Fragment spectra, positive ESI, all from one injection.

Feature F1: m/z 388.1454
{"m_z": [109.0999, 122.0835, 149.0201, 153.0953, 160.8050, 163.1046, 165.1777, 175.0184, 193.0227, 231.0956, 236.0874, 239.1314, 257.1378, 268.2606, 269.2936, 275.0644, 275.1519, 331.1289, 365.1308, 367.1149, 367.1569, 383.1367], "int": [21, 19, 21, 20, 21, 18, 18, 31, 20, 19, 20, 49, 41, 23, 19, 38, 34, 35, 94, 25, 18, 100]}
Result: No formula scored well. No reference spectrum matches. RT 5.3 min.

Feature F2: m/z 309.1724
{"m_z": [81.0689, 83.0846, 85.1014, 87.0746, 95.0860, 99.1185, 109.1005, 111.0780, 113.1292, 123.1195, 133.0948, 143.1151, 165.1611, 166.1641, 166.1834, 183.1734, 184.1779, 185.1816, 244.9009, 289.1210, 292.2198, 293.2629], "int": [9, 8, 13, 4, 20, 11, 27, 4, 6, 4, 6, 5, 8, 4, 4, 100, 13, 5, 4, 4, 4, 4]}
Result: Low-mass fragments fit 109.1005 C8H13+, 95.0860 C7H11+, 85.1014 C6H13+, 83.0846 C6H11+. Tentative formulas, best first: C14H29O5S+ (score 0.45, explains 47%). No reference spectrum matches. RT 5.2 min.

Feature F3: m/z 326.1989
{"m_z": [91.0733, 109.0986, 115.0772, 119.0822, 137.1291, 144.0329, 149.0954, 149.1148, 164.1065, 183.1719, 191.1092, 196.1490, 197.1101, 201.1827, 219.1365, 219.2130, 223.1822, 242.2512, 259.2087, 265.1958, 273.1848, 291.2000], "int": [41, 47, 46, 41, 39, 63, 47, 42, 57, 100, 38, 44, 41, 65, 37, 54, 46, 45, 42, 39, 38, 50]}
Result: Best ion formula, uncertain: C14H32NO5S+. This ion alone may not settle the call. Much of the strong signal is not assigned to this ion. RT 5.2 min.

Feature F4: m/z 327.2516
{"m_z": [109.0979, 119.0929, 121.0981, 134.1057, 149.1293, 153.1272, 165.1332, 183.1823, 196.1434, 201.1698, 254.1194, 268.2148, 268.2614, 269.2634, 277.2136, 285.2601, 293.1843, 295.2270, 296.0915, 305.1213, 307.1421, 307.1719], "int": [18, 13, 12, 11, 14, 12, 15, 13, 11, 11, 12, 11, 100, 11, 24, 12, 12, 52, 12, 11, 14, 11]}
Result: Best ion formula, uncertain: C19H35O4+. A better scan would help confirm this. Much of the strong signal is not assigned to this ion. RT 5.5 min.

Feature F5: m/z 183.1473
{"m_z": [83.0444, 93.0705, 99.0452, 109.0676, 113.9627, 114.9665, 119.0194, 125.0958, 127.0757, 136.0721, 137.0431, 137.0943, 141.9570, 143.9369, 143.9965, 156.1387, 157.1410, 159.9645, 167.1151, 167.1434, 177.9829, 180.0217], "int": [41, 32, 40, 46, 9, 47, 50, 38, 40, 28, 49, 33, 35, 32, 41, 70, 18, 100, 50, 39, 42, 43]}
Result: No formula scored well. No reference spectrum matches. RT 5.1 min.

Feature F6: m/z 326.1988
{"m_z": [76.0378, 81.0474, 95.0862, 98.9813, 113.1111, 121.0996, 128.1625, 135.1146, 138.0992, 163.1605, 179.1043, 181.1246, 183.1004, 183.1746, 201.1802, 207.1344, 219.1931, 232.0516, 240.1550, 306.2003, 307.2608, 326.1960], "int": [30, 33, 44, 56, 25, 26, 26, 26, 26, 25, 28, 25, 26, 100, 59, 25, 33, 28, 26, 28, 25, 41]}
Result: Best ion formula, uncertain: C14H32NO5S+. This ion alone may not settle the call. Much of the strong signal is not assigned to this ion. RT 5.2 min.

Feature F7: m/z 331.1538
{"m_z": [93.0685, 98.9886, 99.0807, 125.0979, 129.0553, 139.1064, 148.8237, 148.8940, 148.9870, 149.0203, 149.9903, 150.9859, 157.1084, 166.9977, 185.0951, 187.1256, 211.1621, 253.2047, 295.1587, 295.2236, 314.2272, 331.1551], "int": [9, 8, 8, 9, 10, 9, 10, 8, 100, 9, 13, 11, 8, 13, 8, 8, 10, 8, 9, 13, 10, 22], "ion": ["C7H9+", "C4H3OS+", "C6H11O+", "", "C6H9O3+", "", "", "", "C2H6NaO4S+", "", "", "", "", "", "", "", "", "", "", "", "", "C14H28NaO5S+ precursor"]}
Result: Best ion formula, uncertain: C14H28NaO5S+. RT 5.2 min.
Chance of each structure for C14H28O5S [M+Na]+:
  2-dodecanoyloxyethanesulfonic acid, CCCCCCCCCCCC(=O)OCCS(=O)(=O)O: 0.38
  none of these: 0.62

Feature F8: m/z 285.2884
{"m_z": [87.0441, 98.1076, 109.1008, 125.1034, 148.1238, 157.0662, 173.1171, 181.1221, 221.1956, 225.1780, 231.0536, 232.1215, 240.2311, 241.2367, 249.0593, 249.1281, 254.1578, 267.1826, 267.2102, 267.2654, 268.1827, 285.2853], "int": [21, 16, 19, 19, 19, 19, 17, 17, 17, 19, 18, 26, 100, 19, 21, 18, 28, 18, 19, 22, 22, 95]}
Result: Losses from the precursor: C2H7N to 240.2311. No formula scored well. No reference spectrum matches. RT 5.0 min.

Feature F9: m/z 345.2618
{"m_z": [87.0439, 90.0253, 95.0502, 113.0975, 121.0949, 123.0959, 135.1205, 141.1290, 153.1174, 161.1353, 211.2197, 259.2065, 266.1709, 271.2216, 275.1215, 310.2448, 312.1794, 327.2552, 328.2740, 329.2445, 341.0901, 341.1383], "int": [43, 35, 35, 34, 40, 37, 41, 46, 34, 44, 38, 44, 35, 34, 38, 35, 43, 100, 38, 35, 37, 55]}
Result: Best ion formula, uncertain: C19H37O5+. Much of the strong signal is not assigned to this ion. RT 5.4 min.

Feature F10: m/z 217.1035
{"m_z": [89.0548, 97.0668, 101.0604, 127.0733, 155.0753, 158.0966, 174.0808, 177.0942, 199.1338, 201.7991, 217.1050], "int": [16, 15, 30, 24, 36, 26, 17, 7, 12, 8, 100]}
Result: No formula scored well. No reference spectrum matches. RT 5.5 min.

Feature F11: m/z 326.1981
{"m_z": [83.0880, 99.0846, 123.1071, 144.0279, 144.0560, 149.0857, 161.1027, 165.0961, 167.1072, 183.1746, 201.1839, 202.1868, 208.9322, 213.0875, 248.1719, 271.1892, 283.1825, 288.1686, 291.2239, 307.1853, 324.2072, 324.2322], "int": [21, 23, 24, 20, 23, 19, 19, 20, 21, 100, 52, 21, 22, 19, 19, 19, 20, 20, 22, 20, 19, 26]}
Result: Best ion formula, uncertain: C14H32NO5S+. This ion alone may not settle the call. RT 5.2 min.

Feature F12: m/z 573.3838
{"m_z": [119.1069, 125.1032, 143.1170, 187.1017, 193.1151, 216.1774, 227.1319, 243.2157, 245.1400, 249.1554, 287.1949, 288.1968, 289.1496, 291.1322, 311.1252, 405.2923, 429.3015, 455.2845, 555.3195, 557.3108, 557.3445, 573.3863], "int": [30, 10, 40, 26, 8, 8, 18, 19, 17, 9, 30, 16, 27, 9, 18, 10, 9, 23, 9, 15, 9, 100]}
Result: The ion at 287.1949 would be the monomer if this is a proton-bound dimer. Low-mass fragments fit 119.1069 C6H15O2+. No formula scored well. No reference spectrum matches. RT 5.5 min.

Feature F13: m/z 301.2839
{"m_z": [75.0452, 95.0814, 126.1273, 131.0705, 137.0603, 155.1413, 171.1376, 181.1650, 226.0648, 240.2313, 241.2323, 247.1022, 252.0989, 257.0754, 267.2394, 280.1334, 283.1577, 284.1972, 284.8376, 291.1562, 299.1991, 299.3008], "int": [9, 8, 7, 10, 10, 9, 9, 8, 7, 100, 28, 8, 9, 8, 8, 8, 9, 9, 9, 8, 10, 8], "ion": ["", "", "C8H16N+", "", "", "", "C10H19O2+", "", "", "C15H30NO+", "", "", "", "", "", "", "", "", "", "", "", ""]}
Result: Best ion formula, uncertain: C17H37N2O2+. RT 5.0 min.
Chance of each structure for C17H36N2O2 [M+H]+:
  lauramidopropyl dimethylamine oxide, CCCCCCCCCCCC(=O)NCCC[N+](C)(C)[O-]: 0.38
  N-[3-(2-hydroxyethylamino)propyl]dodecanamide, CCCCCCCCCCCC(=O)NCCCNCCO: 0.03
  none of these: 0.59

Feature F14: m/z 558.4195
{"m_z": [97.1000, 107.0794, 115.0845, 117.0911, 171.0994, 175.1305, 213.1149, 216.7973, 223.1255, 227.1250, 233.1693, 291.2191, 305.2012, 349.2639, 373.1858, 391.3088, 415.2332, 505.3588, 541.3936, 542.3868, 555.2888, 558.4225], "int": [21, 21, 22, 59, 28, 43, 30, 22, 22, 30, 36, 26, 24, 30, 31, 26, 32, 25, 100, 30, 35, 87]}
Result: Best ion formula, uncertain: C27H60NO10+. This ion alone may not settle the call. Much of the strong signal is not assigned to this ion. RT 4.9 min.

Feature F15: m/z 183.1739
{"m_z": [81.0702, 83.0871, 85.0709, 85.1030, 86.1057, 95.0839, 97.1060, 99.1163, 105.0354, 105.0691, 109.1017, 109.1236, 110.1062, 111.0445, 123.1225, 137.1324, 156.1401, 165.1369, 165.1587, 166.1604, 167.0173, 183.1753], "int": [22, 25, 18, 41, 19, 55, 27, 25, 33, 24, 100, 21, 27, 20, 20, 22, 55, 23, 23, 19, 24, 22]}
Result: C12H23O+; most likely C12H22O as [M+H]+. No structure assigned. Much of the strong signal is not assigned to this ion. RT 5.2 min.

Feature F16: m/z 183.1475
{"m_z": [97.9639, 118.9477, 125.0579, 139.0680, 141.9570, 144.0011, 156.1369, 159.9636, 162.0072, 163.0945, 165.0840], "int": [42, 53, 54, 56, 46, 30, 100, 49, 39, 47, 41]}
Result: Best ion formula, uncertain: C10H19N2O+. The call may need more than this one scan. Much of the strong signal is not assigned to this ion. RT 4.9 min.

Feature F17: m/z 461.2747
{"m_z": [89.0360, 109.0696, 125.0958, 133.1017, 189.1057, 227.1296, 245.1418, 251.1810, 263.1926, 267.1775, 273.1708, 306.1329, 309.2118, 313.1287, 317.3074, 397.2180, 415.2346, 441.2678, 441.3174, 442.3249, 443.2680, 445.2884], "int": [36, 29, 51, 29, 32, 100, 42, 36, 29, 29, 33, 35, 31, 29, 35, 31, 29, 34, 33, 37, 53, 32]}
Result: Best ion formula, uncertain: C23H41O9+. A better scan would help confirm this. Much of the strong signal is not assigned to this ion. RT 5.4 min.

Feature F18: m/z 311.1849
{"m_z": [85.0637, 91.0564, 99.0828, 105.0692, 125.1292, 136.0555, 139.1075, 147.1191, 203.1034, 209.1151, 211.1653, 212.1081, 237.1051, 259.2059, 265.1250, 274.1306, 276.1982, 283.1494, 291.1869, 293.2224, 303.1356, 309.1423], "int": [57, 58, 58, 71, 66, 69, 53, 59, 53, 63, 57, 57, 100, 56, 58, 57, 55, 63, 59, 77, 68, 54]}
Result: Best ion formula, uncertain: C17H27O5+. The call may need more than this one scan. Much of the strong signal is not assigned to this ion. RT 5.0 min.

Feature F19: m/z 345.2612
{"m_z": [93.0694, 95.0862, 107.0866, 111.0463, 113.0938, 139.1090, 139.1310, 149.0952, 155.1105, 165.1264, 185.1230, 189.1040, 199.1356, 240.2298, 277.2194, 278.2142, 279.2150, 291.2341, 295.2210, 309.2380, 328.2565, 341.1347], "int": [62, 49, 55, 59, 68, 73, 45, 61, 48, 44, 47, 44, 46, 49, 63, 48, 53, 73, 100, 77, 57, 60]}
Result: Best ion formula, uncertain: C19H37O5+. Much of the strong signal is not assigned to this ion. RT 5.3 min.

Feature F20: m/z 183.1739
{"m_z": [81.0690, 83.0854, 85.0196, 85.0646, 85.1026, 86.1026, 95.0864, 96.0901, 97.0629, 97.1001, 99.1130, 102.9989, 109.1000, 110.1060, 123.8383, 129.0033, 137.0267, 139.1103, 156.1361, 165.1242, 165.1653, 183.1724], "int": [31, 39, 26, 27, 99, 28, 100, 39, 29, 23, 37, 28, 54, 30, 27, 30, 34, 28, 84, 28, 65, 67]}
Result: C12H23O+; most likely C12H22O as [M+H]+. No structure assigned. RT 5.1 min.

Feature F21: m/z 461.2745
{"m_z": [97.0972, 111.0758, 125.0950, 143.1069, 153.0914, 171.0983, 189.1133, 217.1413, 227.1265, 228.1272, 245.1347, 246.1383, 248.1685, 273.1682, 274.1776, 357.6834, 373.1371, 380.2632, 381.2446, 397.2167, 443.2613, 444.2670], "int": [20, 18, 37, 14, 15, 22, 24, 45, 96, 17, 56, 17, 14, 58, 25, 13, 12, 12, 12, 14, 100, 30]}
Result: C23H41O9+; most likely C23H40O9 as [M+H]+. No structure assigned. RT 5.3 min.

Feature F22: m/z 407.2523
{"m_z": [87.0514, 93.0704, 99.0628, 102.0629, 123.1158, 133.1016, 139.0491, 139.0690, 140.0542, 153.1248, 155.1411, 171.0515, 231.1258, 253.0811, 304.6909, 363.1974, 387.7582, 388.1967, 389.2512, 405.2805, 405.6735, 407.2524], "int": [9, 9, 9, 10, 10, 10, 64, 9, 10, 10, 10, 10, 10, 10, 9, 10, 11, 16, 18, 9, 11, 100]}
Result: Low-mass fragments fit 133.1016 C10H13+, 123.1158 C9H15+, 93.0704 C7H9+. No formula scored well. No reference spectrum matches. RT 4.9 min.

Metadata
Species: Homo sapiens
Mass spectrometer: maXis
Preparation in this study: Moist swabs (50% ethanol) extracted in ethanol-water 1:1; reverse phase C18 LC, positive electrospray on a maXis Impact HD QTOF; amitriptyline as internal standard.
Method: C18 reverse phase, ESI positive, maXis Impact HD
Clinical group: healthy
Extract: ethanol-water (1:1)
Material: skin swab, pinky finger
Dataset: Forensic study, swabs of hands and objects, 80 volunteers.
